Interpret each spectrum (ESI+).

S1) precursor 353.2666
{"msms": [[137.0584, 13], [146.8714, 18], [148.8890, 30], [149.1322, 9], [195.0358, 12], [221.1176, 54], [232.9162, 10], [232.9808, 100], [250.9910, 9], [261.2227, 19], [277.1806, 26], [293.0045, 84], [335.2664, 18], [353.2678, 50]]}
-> By mass alone: 149.1322 C11H17+. Formula: undetermined. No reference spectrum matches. Retention 0.9 min.

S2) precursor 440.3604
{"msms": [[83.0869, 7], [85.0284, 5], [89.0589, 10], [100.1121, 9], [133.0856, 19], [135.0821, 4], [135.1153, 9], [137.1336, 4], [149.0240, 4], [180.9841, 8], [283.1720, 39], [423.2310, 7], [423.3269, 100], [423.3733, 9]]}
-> Tentative composition C22H50NO7+. This scan alone may not settle the call. Retention 1.2 min.

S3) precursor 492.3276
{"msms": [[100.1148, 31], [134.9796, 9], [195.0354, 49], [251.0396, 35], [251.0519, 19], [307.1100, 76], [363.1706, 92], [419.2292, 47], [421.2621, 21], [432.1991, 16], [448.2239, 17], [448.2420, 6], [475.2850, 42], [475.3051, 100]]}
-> Composition C23H51KNO7+; not identified further. This ion alone may not settle the call. Retention 1.5 min.

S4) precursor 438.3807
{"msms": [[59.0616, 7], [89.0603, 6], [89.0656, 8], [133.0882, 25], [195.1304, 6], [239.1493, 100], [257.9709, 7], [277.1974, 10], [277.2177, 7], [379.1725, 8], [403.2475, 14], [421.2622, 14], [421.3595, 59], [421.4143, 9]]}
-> By mass alone: 89.0603 C4H9O2+, 59.0616 C2H7N2+. Formula: undetermined. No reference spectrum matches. Retention 1.7 min.

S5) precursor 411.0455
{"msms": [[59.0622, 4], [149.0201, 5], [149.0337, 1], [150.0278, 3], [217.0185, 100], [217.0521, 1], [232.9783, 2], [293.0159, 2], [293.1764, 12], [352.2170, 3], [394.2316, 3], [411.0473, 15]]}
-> Tentative formulas, best first: C12H16N2O12P+ (score 0.09, explains 67%). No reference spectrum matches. Retention 1.7 min.

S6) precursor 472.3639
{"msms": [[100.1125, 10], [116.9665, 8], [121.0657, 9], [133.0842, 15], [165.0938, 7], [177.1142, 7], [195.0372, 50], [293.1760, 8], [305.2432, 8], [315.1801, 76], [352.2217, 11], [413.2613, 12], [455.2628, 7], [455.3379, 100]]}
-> Losses from the precursor: NH3 to 455.3379. By mass alone: 121.0657 C8H9O+, 100.1125 C6H14N+. Formula: undetermined. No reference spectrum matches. Retention 1.8 min.

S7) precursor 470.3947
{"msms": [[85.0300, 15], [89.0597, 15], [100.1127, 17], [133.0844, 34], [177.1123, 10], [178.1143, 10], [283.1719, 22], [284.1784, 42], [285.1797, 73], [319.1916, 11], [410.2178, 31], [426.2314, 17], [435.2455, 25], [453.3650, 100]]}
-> Tentative composition C24H54NO7+. The selected precursor is its M+2 isotope peak. Retention 1.8 min.

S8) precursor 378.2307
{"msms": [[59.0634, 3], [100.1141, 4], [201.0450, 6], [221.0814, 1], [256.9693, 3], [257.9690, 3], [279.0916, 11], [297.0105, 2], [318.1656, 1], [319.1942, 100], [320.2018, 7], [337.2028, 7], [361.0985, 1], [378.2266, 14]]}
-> Tentative formulas, best first: C18H36NO5S+ (score 0.15, explains 53%). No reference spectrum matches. Retention 2.0 min.

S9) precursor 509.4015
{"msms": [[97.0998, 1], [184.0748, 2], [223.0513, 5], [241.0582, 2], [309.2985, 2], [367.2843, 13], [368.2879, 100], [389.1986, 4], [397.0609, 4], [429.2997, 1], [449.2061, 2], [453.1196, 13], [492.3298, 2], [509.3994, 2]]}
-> Tentative composition C27H57O8+. This ion alone may not settle the call. Much of the strong signal is not assigned to this ion. Retention 2.1 min.

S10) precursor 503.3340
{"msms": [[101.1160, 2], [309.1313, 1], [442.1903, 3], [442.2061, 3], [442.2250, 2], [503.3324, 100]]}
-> Composition C25H52KO7+; not identified further. This ion alone may not settle the call. Retention 2.2 min.

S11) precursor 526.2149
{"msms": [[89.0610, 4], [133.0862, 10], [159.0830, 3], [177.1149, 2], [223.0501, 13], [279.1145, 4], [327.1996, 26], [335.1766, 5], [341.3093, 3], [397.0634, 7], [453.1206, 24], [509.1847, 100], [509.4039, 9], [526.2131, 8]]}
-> Formula: undetermined. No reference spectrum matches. Retention 2.2 min.

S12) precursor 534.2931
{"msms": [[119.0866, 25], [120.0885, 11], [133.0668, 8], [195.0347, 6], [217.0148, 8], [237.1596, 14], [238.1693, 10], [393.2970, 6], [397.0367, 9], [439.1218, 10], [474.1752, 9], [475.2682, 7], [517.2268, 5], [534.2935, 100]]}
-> By mass alone: 119.0866 C9H11+. Formula: undetermined. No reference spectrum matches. Retention 2.3 min.

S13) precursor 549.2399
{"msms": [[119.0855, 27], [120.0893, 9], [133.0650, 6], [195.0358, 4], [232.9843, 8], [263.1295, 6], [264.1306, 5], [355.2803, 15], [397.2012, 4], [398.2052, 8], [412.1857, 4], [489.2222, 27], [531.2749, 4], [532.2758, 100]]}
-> Losses from the precursor: C2H4O2 to 489.2222. By mass alone: 119.0855 C9H11+. Formula: undetermined. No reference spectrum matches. Retention 2.4 min.

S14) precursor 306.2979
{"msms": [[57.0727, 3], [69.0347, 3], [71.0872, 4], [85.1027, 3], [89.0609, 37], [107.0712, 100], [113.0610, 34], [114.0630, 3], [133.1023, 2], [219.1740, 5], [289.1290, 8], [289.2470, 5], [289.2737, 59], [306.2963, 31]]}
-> Losses from the precursor: NH3 to 289.2737. By mass alone: 89.0609 C4H9O2+. Formula: undetermined. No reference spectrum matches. Retention 2.5 min.

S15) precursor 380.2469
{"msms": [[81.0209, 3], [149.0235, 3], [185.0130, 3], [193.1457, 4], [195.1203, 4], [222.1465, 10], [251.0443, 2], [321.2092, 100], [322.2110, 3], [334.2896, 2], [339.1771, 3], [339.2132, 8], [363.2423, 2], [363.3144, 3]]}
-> Tentative formulas, best first: C18H38NO5S+ (score 0.09, explains 62%). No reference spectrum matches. Retention 2.6 min.

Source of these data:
Source: Mus musculus
Sample metadata: method: QTOF positive mode; time: 36 weeks of age; genotype: wild type; material: sciatic nerve; treatment: high-fat diet (54% kcal lard); strain: BL6 (C57BL/6J)
Data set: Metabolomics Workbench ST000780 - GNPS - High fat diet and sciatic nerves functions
